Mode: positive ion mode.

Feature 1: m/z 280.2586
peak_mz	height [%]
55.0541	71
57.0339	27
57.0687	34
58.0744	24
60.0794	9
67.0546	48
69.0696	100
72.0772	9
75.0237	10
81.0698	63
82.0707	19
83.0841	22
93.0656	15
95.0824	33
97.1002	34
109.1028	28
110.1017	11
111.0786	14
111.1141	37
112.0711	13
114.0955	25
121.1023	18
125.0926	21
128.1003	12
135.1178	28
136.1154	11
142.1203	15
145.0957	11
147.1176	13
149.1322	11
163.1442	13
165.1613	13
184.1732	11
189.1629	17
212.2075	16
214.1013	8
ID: Small ions: 69.0696 C5H9+, 67.0546 C5H7+, 57.0687 C4H9+, 57.0339 C3H5O+, 55.0541 C4H7+. Elutes at 2.9 min.

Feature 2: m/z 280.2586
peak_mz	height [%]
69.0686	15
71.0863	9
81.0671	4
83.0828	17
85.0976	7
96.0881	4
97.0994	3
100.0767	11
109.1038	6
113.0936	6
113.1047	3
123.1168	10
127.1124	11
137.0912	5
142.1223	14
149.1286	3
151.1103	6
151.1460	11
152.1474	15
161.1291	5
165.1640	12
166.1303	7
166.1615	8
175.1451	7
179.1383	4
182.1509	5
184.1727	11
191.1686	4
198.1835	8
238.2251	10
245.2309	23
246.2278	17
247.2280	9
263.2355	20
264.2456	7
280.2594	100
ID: Small ions: 71.0863 C5H11+, 69.0686 C5H9+. Elutes at 2.9 min.

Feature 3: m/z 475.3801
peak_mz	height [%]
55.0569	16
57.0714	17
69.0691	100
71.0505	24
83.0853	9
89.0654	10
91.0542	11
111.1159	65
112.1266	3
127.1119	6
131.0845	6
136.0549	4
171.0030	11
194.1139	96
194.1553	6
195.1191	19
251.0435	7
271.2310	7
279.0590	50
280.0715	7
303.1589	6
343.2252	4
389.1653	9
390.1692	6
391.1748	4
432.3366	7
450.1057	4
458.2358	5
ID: Small ions: 111.1159 C8H15+, 91.0542 C7H7+, 83.0853 C6H11+, 71.0505 C4H7O+, 69.0691 C5H9+. Elutes at 2.8 min.

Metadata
Sample origin: Antarctic bacteria
Mass spectrometer: Agilent QTOF
Study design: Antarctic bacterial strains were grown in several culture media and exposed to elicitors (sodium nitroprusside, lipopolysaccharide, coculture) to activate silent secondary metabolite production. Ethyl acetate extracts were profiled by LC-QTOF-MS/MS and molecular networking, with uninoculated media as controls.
Run details: medium: YES; treatment: untreated control
Data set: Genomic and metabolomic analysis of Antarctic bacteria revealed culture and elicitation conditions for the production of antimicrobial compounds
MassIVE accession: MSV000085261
